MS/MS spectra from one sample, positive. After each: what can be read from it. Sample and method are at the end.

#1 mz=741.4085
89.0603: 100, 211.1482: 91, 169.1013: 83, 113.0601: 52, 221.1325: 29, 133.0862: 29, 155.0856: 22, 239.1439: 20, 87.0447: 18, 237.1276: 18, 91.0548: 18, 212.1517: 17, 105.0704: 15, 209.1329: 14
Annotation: Ranked ion formulas (unconfirmed): C38H61O14+, score 0.46. Fragments with one fitting formula: 169.1013 C13H13+, 155.0856 C12H11+, 113.0601 C6H9O2+, 105.0704 C8H9+, 91.0548 C7H7+, 89.0603 C4H9O2+, 87.0447 C4H7O2+. Often a marker: 91.0548 (benzyl or tropylium), 89.0603 (polyethylene glycol unit); isomers are possible. Elutes at 12.0 min.

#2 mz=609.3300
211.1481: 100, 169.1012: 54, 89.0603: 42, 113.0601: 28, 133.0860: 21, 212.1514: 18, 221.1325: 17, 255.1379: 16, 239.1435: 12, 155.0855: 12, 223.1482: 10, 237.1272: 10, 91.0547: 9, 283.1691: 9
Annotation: Ranked ion formulas (unconfirmed): C32H49O11+, score 0.22. Fragments with one fitting formula: 169.1012 C13H13+, 155.0855 C12H11+, 91.0547 C7H7+, 89.0603 C4H9O2+. Often a marker: 89.0603 (polyethylene glycol unit); isomers are possible. Elutes at 12.1 min.

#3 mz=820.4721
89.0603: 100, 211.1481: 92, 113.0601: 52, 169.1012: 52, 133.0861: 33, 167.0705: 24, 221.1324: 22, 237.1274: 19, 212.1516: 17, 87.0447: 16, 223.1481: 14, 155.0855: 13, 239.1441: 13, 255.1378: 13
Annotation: Fragments with one fitting formula: 169.1012 C13H13+, 155.0855 C12H11+, 113.0601 C6H9O2+, 89.0603 C4H9O2+, 87.0447 C4H7O2+. Often a marker: 89.0603 (polyethylene glycol unit); isomers are possible. Elutes at 12.0 min.

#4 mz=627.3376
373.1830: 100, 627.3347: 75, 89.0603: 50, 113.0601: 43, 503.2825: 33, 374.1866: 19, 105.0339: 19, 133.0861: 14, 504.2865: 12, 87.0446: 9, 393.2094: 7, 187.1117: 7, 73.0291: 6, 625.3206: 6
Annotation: Fragments with one fitting formula: 89.0603 C4H9O2+, 87.0446 C4H7O2+, 73.0291 C3H5O2+. Often a marker: 89.0603 (polyethylene glycol unit); isomers are possible. Elutes at 12.1 min.

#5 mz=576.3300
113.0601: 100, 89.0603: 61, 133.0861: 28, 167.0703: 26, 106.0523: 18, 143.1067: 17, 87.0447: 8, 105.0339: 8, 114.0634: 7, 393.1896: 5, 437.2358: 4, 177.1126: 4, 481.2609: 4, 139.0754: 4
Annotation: Fragments with one fitting formula: 113.0601 C6H9O2+, 89.0603 C4H9O2+, 87.0447 C4H7O2+. Often a marker: 89.0603 (polyethylene glycol unit); isomers are possible. Elutes at 11.9 min.

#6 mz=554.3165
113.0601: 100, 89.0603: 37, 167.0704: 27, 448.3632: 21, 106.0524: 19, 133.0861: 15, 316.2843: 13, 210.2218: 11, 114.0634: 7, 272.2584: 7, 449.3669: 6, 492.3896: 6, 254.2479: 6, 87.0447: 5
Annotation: Fragments with one fitting formula: 113.0601 C6H9O2+, 89.0603 C4H9O2+, 87.0447 C4H7O2+. Often a marker: 89.0603 (polyethylene glycol unit); isomers are possible. Elutes at 11.9 min.

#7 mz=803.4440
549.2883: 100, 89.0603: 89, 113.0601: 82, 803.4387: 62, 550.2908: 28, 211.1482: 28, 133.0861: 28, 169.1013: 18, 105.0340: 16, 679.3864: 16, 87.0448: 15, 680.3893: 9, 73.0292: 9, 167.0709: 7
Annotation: Fragments with one fitting formula: 169.1013 C13H13+, 113.0601 C6H9O2+, 89.0603 C4H9O2+, 87.0448 C4H7O2+, 73.0292 C3H5O2+. Often a marker: 89.0603 (polyethylene glycol unit); isomers are possible. Elutes at 12.0 min.

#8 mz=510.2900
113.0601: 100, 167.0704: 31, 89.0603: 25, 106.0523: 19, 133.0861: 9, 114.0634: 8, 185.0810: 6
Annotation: Fragments with one fitting formula: 113.0601 C6H9O2+, 89.0603 C4H9O2+. Often a marker: 89.0603 (polyethylene glycol unit); isomers are possible. Elutes at 12.0 min.

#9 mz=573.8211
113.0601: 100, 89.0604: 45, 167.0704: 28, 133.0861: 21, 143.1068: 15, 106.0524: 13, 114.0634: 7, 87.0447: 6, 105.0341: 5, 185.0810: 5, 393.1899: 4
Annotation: Fragments with one fitting formula: 113.0601 C6H9O2+, 89.0604 C4H9O2+, 87.0447 C4H7O2+. Often a marker: 89.0604 (polyethylene glycol unit); isomers are possible. Elutes at 11.9 min.

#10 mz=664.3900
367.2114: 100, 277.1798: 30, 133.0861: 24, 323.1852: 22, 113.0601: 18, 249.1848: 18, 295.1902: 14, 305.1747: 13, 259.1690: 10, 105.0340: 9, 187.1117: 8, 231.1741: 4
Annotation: Ranked ion formulas (unconfirmed): C32H58NO13+, score 0.39. Fragments with one fitting formula: 113.0601 C6H9O2+. Elutes at 12.1 min.

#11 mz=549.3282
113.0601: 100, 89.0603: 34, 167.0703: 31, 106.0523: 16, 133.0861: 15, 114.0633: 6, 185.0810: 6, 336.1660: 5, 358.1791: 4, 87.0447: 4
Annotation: Fragments with one fitting formula: 113.0601 C6H9O2+, 89.0603 C4H9O2+. Often a marker: 89.0603 (polyethylene glycol unit); isomers are possible. Elutes at 12.0 min.

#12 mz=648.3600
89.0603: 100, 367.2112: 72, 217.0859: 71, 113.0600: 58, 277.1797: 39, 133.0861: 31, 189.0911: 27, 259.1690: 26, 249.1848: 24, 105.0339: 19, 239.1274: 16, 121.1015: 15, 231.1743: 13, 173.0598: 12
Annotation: Fragments with one fitting formula: 121.1015 C9H13+, 89.0603 C4H9O2+. Often a marker: 89.0603 (polyethylene glycol unit); isomers are possible. Elutes at 12.0 min.

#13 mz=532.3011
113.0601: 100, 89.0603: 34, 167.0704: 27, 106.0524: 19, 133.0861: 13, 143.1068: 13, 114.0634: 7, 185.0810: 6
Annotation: Fragments with one fitting formula: 113.0601 C6H9O2+, 89.0603 C4H9O2+. Often a marker: 89.0603 (polyethylene glycol unit); isomers are possible. Elutes at 11.9 min.

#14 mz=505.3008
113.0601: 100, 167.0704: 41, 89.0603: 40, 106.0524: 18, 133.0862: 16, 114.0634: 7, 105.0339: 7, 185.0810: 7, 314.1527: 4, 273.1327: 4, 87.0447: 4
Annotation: Fragments with one fitting formula: 113.0601 C6H9O2+, 89.0603 C4H9O2+. Often a marker: 89.0603 (polyethylene glycol unit); isomers are possible. Elutes at 12.1 min.

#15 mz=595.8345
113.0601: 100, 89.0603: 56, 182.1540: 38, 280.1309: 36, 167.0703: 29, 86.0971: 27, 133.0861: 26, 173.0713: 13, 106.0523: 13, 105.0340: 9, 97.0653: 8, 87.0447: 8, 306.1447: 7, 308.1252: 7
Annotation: Fragments with one fitting formula: 113.0601 C6H9O2+, 97.0653 C6H9O+, 89.0603 C4H9O2+, 87.0447 C4H7O2+, 86.0971 C5H12N+. Often a marker: 89.0603 (polyethylene glycol unit), 86.0971 (leucine or isoleucine immonium); isomers are possible. Elutes at 11.9 min.

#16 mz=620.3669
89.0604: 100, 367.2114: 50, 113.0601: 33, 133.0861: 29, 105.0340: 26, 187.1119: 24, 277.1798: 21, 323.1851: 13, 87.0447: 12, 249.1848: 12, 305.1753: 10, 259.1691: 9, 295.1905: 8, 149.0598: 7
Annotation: Ranked ion formulas (unconfirmed): C30H54NO12+, score 0.15. Fragments with one fitting formula: 113.0601 C6H9O2+, 89.0604 C4H9O2+, 87.0447 C4H7O2+. Often a marker: 89.0604 (polyethylene glycol unit); isomers are possible. Elutes at 12.1 min.

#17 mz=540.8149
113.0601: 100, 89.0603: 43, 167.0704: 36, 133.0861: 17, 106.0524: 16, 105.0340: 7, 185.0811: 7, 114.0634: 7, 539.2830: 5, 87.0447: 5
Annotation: Fragments with one fitting formula: 113.0601 C6H9O2+, 89.0603 C4H9O2+. Often a marker: 89.0603 (polyethylene glycol unit); isomers are possible. Elutes at 12.0 min.

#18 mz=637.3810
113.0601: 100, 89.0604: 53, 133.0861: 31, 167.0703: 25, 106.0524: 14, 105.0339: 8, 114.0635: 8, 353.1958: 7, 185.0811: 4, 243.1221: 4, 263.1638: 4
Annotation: Ion formula probably C31H57O13+. Elutes at 11.9 min.
Peak formulas, by exact mass: 89.0604 = C4H9O2+; 105.0339 = C7H5O+; 113.0601 = C6H9O2+; 167.0703 = C9H11O3+; 185.0811 = C9H13O4+; 263.1638 = C16H23O3+
Possible structures for C31H56O13 [M+H]+ (probability): OCCOCCOCCOCCOCCOCCOCCOCCOCCOCCOCCOCCOCc1ccccc1 (0.18); Cc1ccc(OCCOCCOCCOCCOCCOCCOCCOCCOCCOCCOCCOCCO)cc1 (0.07); something else (0.75)

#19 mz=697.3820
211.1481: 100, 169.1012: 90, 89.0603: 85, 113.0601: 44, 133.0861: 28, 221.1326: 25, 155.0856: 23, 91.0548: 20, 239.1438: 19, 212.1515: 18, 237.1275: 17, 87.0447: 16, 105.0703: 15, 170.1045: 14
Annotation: Ranked ion formulas (unconfirmed): C36H57O13+, score 0.46. Fragments with one fitting formula: 169.1012 C13H13+, 155.0856 C12H11+, 113.0601 C6H9O2+, 105.0703 C8H9+, 91.0548 C7H7+, 89.0603 C4H9O2+, 87.0447 C4H7O2+. Often a marker: 91.0548 (benzyl or tropylium), 89.0603 (polyethylene glycol unit); isomers are possible. Elutes at 12.1 min.

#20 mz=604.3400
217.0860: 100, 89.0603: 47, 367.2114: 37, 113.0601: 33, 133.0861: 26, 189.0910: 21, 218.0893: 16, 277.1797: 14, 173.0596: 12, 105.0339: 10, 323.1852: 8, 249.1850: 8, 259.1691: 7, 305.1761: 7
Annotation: Fragments with one fitting formula: 113.0601 C6H9O2+, 89.0603 C4H9O2+. Often a marker: 89.0603 (polyethylene glycol unit); isomers are possible. Elutes at 12.0 min.

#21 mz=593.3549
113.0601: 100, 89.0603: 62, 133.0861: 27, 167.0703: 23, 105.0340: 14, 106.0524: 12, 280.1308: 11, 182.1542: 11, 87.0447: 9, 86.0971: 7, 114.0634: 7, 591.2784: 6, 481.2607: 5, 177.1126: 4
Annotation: Fragments with one fitting formula: 113.0601 C6H9O2+, 89.0603 C4H9O2+, 87.0447 C4H7O2+, 86.0971 C5H12N+. Often a marker: 89.0603 (polyethylene glycol unit); isomers are possible. Elutes at 12.0 min.

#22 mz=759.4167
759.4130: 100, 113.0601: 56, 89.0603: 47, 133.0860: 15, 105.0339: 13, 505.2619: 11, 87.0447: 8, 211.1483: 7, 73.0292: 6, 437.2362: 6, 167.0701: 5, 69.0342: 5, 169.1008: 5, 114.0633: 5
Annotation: Fragments with one fitting formula: 89.0603 C4H9O2+, 87.0447 C4H7O2+, 73.0292 C3H5O2+, 69.0342 C4H5O+. Often a marker: 89.0603 (polyethylene glycol unit); isomers are possible. Elutes at 12.1 min.

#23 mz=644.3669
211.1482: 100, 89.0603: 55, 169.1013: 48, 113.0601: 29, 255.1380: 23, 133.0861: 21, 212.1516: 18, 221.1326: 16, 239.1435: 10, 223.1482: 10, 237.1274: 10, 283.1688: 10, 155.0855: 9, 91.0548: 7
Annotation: Fragments with one fitting formula: 169.1013 C13H13+, 155.0855 C12H11+, 113.0601 C6H9O2+, 91.0548 C7H7+, 89.0603 C4H9O2+. Often a marker: 89.0603 (polyethylene glycol unit); isomers are possible. Elutes at 12.1 min.

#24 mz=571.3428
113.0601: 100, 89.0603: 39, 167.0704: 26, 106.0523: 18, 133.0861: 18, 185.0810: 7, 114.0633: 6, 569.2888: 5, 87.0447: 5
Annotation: Fragments with one fitting formula: 113.0601 C6H9O2+, 89.0603 C4H9O2+. Often a marker: 89.0603 (polyethylene glycol unit); isomers are possible. Elutes at 11.9 min.

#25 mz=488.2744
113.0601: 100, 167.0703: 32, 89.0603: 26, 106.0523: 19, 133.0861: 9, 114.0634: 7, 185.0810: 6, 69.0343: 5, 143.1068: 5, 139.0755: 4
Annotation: Fragments with one fitting formula: 113.0601 C6H9O2+, 89.0603 C4H9O2+, 69.0343 C4H5O+. Often a marker: 89.0603 (polyethylene glycol unit); isomers are possible. Elutes at 12.0 min.

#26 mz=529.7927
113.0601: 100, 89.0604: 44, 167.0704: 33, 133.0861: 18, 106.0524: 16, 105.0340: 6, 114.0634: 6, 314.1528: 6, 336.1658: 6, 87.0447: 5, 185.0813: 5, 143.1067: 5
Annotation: Fragments with one fitting formula: 113.0601 C6H9O2+, 89.0604 C4H9O2+. Often a marker: 89.0604 (polyethylene glycol unit); isomers are possible. Elutes at 12.0 min.

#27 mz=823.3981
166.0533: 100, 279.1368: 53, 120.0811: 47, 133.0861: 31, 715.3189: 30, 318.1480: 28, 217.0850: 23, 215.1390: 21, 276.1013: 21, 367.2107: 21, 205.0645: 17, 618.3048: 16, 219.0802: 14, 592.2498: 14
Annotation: Fragments with one fitting formula: 120.0811 C8H10N+. Often a marker: 120.0811 (phenylalanine immonium); isomers are possible. Elutes at 11.9 min.

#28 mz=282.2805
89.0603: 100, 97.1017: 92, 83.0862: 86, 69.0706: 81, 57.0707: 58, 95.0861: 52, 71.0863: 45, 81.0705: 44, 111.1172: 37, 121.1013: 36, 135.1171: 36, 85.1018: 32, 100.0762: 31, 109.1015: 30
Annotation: Ion formula C18H36NO+; adduct and structure open. Likely class: Fatty Acyls. Elutes at 11.9 min.
Peak formulas, by exact mass: 57.0707 = C4H9+; 69.0706 = C5H9+; 71.0863 = C5H11+; 81.0705 = C6H9+; 83.0862 = C6H11+; 85.1018 = C6H13+; 95.0861 = C7H11+; 97.1017 = C7H13+; 100.0762 = C5H10NO+; 109.1015 = C8H13+; 111.1172 = C8H15+; 121.1013 = C9H13+; 135.1171 = C10H15+

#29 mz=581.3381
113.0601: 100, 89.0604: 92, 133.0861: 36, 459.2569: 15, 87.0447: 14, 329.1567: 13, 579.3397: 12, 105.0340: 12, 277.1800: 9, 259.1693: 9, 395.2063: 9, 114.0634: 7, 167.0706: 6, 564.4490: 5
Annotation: Fragments with one fitting formula: 113.0601 C6H9O2+, 89.0604 C4H9O2+, 87.0447 C4H7O2+. Often a marker: 89.0604 (polyethylene glycol unit); isomers are possible. Elutes at 12.0 min.

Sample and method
Organism or sample type: Theonella swinhoei
MS platform: Q Exactive
Strain: yellow chemotype
Study: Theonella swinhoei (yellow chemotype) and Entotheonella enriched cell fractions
